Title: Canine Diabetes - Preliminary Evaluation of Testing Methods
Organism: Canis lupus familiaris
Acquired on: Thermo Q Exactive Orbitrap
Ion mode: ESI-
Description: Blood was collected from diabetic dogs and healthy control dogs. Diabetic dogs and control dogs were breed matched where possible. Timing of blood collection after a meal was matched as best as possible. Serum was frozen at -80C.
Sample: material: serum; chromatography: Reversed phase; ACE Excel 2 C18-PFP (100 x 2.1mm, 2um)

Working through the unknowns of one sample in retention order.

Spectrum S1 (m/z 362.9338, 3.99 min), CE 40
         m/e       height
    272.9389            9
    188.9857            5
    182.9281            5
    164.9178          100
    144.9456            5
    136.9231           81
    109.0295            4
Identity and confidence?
Likely inorganic or metal-containing ion.

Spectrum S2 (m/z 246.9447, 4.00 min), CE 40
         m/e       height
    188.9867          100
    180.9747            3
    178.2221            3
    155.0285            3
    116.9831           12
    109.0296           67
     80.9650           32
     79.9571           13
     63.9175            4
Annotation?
Likely inorganic or metal-containing ion.

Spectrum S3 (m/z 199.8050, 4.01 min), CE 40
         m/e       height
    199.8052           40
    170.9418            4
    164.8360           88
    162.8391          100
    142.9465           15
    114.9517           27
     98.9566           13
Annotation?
Likely inorganic or metal-containing ion.

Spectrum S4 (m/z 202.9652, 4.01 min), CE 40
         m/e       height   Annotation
    124.0170            7
    123.0092          100
    112.9747            3
    110.9701            7
    104.9774           63
     95.0138           22    C5H3O2-
     94.9931            4
     79.9570            4
Best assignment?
Tentative composition C6H3O6S-.

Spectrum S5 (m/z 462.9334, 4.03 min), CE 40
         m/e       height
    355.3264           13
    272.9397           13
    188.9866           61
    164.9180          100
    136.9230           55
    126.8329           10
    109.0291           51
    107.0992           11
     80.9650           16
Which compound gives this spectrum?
Likely inorganic or metal-containing ion.

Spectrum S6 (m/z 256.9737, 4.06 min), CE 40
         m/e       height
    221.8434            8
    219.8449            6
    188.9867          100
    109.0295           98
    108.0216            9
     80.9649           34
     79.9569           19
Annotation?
Likely inorganic or metal-containing ion.

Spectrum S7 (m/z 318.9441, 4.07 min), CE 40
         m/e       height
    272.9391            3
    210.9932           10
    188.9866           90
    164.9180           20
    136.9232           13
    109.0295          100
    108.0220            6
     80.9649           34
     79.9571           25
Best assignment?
Likely inorganic or metal-containing ion.

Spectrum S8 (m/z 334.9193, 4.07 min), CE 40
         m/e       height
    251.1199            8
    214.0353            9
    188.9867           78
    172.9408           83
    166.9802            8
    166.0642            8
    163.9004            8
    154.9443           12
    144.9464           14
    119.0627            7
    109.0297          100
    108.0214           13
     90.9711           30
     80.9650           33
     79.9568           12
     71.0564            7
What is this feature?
Likely inorganic or metal-containing ion.
